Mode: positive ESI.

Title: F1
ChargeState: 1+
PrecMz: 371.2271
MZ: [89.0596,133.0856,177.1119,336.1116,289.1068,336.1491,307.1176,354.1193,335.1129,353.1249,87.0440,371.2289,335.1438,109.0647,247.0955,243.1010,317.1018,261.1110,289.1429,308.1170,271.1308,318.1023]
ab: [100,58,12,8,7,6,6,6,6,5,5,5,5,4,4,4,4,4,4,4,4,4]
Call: [M+H]+ of C16H34O9; best candidate, uncertain: Octaethylene glycol, OCCOCCOCCOCCOCCOCCOCCOCCO. Estimated probability 0.64. RT = 3.6 min.
Annotated peaks: m/z 87.0440 C4H7O2+; m/z 89.0596 C4H9O2+; m/z 109.0647 C7H9O+; m/z 177.1119 C8H17O4+ loss of C8H18O5; m/z 371.2289 C16H35O9+ precursor
Candidates for C16H34O9 [M+H]+, with the chance of each: Octaethylene glycol, OCCOCCOCCOCCOCCOCCOCCOCCO, p=0.64; other, p=0.36

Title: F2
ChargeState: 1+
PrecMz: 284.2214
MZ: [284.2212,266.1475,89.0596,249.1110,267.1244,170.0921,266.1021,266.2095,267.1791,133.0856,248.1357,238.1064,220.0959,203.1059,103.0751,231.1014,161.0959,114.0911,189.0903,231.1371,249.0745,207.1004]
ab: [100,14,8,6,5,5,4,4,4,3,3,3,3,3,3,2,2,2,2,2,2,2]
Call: Ion formula probably C16H30NO3+. A better scan would help confirm this. RT = 3.6 min

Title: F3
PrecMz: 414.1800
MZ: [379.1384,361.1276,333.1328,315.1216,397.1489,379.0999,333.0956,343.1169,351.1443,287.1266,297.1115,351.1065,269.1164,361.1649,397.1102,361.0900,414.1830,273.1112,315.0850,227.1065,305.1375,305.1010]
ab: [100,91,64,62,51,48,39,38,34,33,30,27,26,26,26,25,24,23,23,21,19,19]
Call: Likely metal adduct ion. Estimated probability 0.75. RT = 3.6 min

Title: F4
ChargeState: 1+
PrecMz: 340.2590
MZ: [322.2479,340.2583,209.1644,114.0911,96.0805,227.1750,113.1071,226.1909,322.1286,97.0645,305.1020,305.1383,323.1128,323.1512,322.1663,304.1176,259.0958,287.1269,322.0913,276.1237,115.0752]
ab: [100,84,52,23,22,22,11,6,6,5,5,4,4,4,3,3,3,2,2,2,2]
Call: [M+H]+ of C18H33N3O3; best candidate, uncertain: O=C1CCCCCNC(=O)CCCCCNC(=O)CCCCCN1. Likely class: Lactams. Estimated probability 0.69. RT = 3.6 min.
Annotated peaks: m/z 96.0805 C6H10N+; m/z 97.0645 C6H9O+; m/z 113.1071 C6H13N2+; m/z 114.0911 C6H12NO+; m/z 209.1644 C12H21N2O+ loss of C6H13NO2; m/z 226.1909 C12H24N3O+ loss of C6H10O2; m/z 227.1750 C12H23N2O2+ loss of C6H11NO; m/z 322.2479 C18H32N3O2+ loss of H2O; m/z 340.2583 C18H34N3O3+ precursor
Candidates, with the chance of each: O=C1CCCCCNC(=O)CCCCCNC(=O)CCCCCN1 as [M+H]+, p=0.69; 6-[6-(6-aminohexanoylamino)hexanoylamino]hexanoic acid, NCCCCCC(=O)NCCCCCC(=O)NCCCCCC(=O)O as [M+H-H2O]+, p=0.03; other, p=0.28

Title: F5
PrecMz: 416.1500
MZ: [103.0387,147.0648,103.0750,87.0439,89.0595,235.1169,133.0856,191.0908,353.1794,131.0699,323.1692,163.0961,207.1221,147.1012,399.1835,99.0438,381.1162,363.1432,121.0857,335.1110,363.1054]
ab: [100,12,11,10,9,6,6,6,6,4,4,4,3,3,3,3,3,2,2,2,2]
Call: Fragments with one fitting formula: 147.0648 C6H11O4+, 103.0750 C5H11O2+, 103.0387 C4H7O3+, 89.0595 C4H9O2+, 87.0439 C4H7O2+. Candidate ion formulas, none certain: C13H26N3O12+, score 0.39. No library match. RT = 3.7 min

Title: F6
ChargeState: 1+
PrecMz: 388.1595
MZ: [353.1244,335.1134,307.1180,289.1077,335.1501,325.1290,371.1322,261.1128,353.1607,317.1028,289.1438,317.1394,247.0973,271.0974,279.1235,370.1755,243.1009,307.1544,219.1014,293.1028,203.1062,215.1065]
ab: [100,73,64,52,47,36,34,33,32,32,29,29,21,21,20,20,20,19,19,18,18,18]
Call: C17H26NO9+; most likely C17H22O9 as [M+NH4]+. No structure assigned. RT = 3.7 min

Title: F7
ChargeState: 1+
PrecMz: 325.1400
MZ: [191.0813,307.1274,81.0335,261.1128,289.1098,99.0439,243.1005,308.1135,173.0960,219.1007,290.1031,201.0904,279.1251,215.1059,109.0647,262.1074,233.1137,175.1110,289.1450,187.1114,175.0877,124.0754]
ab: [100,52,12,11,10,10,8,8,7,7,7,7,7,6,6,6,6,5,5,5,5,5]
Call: Likely Quinoxalinedione + 2Methyl +, Cc1cc2[nH]c(=O)c(=O)n(CC(O)C(O)C(O)CO)c2cc1C or a close isomer (C15H20N2O6, [M+H]+). Estimated probability 0.76. RT = 3.7 min.
Annotated peaks: m/z 81.0335 C5H5O+; m/z 99.0439 C5H7O2+; m/z 109.0647 C7H9O+; m/z 124.0754 C7H10NO+; m/z 173.0960 C12H13O+ loss of C3H8N2O5; m/z 175.1110 C12H15O+ loss of C3H6N2O5; m/z 187.1114 C13H15O+ loss of C2H6N2O5; m/z 191.0813 C10H11N2O2+ loss of C5H10O4; m/z 201.0904 C13H13O2+ loss of C2H8N2O4; m/z 215.1059 C14H15O2+ loss of CH6N2O4; m/z 219.1007 C13H15O3+ loss of C2H6N2O3; m/z 233.1137 C9H17N2O5+ loss of C6H4O; m/z 262.1074 C14H16NO4+ loss of CH5NO2; m/z 307.1274 C15H19N2O5+ loss of H2O
Candidates for C15H20N2O6 [M+H]+, with the chance of each: Quinoxalinedione + 2Methyl +, Cc1cc2[nH]c(=O)c(=O)n(CC(O)C(O)C(O)CO)c2cc1C, p=0.27; other, p=0.73

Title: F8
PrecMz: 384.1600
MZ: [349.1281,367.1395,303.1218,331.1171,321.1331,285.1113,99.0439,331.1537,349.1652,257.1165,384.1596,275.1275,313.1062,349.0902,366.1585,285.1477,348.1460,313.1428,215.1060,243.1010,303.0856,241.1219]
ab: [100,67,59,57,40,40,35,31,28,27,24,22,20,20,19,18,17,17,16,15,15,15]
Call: Likely metal adduct ion. Estimated probability 0.69. RT = 3.7 min

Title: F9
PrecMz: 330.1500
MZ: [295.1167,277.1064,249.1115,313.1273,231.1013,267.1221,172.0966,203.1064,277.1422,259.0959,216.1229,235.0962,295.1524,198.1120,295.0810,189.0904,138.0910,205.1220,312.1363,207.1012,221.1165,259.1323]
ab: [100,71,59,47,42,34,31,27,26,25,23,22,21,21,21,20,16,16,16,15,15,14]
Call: Fragments with one fitting formula: 138.0910 C8H12NO+. Formula: undetermined. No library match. RT = 3.7 min

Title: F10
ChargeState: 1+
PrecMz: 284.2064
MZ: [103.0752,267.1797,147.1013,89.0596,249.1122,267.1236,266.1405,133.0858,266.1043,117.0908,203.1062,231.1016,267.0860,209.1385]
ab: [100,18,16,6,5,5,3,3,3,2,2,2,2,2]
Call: [M+NH4]+ of C12H26O6; best candidate, uncertain: 2,5,8,11,14,17-Hexaoxaoctadecane, COCCOCCOCCOCCOCCOC. Likely class: Organooxygen compounds. Estimated probability 0.55. RT = 3.8 min.
Annotated peaks: m/z 89.0596 C4H9O2+ loss of C8H21NO4; m/z 103.0752 C5H11O2+ loss of C7H19NO4; m/z 147.1013 C7H15O3+ loss of C5H15NO3; m/z 267.1797 C12H27O6+ loss of NH3
Candidates for C12H26O6 [M+NH4]+, with the chance of each: 2,5,8,11,14,17-Hexaoxaoctadecane, COCCOCCOCCOCCOCCOC, p=0.55; other, p=0.45

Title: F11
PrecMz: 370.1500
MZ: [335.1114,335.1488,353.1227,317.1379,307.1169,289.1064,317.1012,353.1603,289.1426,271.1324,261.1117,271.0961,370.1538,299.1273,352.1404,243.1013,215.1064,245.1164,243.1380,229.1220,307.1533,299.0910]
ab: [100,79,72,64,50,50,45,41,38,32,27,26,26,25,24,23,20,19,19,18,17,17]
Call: C17H24NO8+; most likely C17H20O8 as [M+NH4]+. No structure assigned. Estimated probability 0.89. RT = 3.9 min.
Annotated peaks: m/z 215.1064 C14H15O2+ loss of C3H9NO6; m/z 229.1220 C15H17O2+ loss of C2H7NO6; m/z 243.1013 C15H15O3+ loss of C2H9NO5; m/z 243.1380 C16H19O2+ loss of CH5NO6; m/z 245.1164 C15H17O3+ loss of C2H7NO5; m/z 261.1117 C15H17O4+ loss of C2H7NO4; m/z 271.0961 C16H15O4+ loss of CH9NO4; m/z 289.1064 C16H17O5+ loss of CH7NO3; m/z 299.0910 C17H15O5+ loss of H9NO3; m/z 307.1169 C16H19O6+ loss of CH5NO2; m/z 317.1012 C17H17O6+ loss of 2 H2O + NH3; m/z 335.1114 C17H19O7+ loss of H2O + NH3; m/z 353.1227 C17H21O8+ loss of NH3

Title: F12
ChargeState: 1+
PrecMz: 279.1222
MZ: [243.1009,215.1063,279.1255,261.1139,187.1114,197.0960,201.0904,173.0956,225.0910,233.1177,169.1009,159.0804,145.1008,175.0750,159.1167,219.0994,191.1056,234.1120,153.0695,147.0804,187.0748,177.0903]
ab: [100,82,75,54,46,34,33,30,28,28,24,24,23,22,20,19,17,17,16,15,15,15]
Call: Neutral losses: 2 H2O to 243.1009, CH2O2 to 233.1177, 3 H2O to 225.0910, CH2O2 + H2O to 215.1063. Fragments with one fitting formula: 169.1009 C13H13+. Formula: undetermined. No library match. RT = 3.9 min

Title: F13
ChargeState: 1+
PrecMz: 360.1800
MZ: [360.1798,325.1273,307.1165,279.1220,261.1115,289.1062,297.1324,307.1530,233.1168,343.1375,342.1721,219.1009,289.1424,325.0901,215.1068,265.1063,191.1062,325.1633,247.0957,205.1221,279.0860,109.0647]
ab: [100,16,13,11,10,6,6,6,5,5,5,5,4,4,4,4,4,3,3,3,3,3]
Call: Fragments with one fitting formula: 109.0647 C7H9O+. Formula: undetermined. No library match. RT = 3.9 min

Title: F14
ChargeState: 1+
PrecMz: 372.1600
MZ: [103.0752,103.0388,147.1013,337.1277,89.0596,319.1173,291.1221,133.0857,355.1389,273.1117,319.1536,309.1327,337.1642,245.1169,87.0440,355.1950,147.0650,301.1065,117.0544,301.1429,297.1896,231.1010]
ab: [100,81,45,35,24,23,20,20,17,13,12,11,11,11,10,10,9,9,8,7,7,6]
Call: Likely metal adduct ion. Estimated probability 0.73. RT = 4.0 min

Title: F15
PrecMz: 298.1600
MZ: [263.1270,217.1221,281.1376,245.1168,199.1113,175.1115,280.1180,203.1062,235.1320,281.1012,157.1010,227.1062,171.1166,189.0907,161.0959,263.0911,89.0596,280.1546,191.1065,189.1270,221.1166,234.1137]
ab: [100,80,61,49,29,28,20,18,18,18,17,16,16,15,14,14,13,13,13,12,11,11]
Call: Fragments with one fitting formula: 89.0596 C4H9O2+. Formula: undetermined. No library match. RT = 4.1 min

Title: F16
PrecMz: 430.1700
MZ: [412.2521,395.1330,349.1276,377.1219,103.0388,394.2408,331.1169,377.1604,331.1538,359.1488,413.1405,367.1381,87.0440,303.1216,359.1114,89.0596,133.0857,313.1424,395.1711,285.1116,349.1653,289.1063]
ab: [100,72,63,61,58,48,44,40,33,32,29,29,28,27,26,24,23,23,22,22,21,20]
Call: C19H28NO10+; most likely C19H24O10 as [M+NH4]+. No structure assigned. Estimated probability 0.96. RT = 4.1 min.
Annotated peaks: m/z 87.0440 C4H7O2+; m/z 89.0596 C4H9O2+; m/z 103.0388 C4H7O3+; m/z 285.1116 C17H17O4+ loss of C2H11NO6; m/z 289.1063 C16H17O5+ loss of C3H11NO5; m/z 303.1216 C17H19O5+ loss of C2H9NO5; m/z 331.1169 C18H19O6+ loss of CH9NO4; m/z 349.1276 C18H21O7+ loss of CH7NO3; m/z 359.1114 C19H19O7+ loss of H9NO3; m/z 367.1381 C18H23O8+ loss of CH5NO2; m/z 377.1219 C19H21O8+ loss of 2 H2O + NH3; m/z 395.1330 C19H23O9+ loss of H2O + NH3

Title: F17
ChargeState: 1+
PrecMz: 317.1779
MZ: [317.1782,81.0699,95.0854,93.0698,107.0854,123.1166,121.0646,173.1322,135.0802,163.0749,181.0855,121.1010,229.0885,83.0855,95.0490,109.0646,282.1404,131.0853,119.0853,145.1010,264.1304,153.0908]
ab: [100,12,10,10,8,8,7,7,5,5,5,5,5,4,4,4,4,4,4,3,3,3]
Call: Neutral losses: H2O + NH3 to 282.1404. Fragments with one fitting formula: 173.1322 C13H17+, 153.0908 C9H13O2+, 131.0853 C10H11+, 123.1166 C9H15+, 119.0853 C9H11+, 109.0646 C7H9O+, 107.0854 C8H11+, 95.0854 C7H11+, 95.0490 C6H7O+, 93.0698 C7H9+, 83.0855 C6H11+, 81.0699 C6H9+. Candidate ion formulas, none certain: C16H29O4S+, score 0.36. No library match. RT = 4.2 min

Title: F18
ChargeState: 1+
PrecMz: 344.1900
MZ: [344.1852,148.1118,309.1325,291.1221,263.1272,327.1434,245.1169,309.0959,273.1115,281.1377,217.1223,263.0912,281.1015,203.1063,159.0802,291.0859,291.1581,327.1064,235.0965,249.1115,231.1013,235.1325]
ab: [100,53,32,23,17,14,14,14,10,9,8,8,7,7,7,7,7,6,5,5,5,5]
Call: Fragments with one fitting formula: 148.1118 C10H14N+. Formula: undetermined. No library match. RT = 4.2 min

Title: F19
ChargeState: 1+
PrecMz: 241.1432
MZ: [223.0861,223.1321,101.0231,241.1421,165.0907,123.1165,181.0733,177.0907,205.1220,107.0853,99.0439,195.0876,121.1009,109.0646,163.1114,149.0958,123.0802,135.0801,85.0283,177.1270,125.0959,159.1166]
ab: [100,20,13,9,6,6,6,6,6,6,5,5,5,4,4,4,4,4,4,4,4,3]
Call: C13H21O4+; most likely C13H20O4 as [M+H]+. No structure assigned. RT = 4.3 min

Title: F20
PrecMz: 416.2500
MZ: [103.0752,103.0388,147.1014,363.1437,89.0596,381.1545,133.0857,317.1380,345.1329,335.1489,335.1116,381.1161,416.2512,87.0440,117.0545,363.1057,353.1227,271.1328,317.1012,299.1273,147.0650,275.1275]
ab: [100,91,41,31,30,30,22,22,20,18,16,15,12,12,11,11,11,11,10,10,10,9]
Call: Tentatively COC(=O)COCCOCCOCCOCCOCCOCCOCCO or a related isomer (C17H34O10, [M+NH4]+). Estimated probability 0.51. RT = 4.3 min.
Annotated peaks: m/z 87.0440 C4H7O2+; m/z 89.0596 C4H9O2+; m/z 103.0388 C4H7O3+; m/z 103.0752 C5H11O2+; m/z 117.0545 C5H9O3+; m/z 147.0650 C6H11O4+; m/z 147.1014 C7H15O3+; m/z 416.2512 C17H38NO10+ precursor
Candidates for C17H34O10 [M+NH4]+, with the chance of each: COC(=O)COCCOCCOCCOCCOCCOCCOCCO, p=0.34; other, p=0.66

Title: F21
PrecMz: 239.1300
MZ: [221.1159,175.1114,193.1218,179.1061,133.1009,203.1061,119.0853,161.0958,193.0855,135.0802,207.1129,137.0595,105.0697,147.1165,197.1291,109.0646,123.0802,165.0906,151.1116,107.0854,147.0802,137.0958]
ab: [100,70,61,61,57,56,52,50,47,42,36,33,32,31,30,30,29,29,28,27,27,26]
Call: Fragments with one fitting formula: 147.1165 C11H15+, 119.0853 C9H11+, 107.0854 C8H11+, 105.0697 C8H9+. Formula: undetermined. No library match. RT = 4.3 min

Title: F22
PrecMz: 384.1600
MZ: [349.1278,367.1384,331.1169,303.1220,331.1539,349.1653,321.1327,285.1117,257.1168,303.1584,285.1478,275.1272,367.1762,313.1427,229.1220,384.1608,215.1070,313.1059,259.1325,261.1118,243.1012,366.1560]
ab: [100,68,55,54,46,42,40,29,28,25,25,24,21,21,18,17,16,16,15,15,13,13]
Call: Reads as calcium adduct ion (CaC13H32N2O6S+). Estimated probability 0.72. RT = 4.4 min
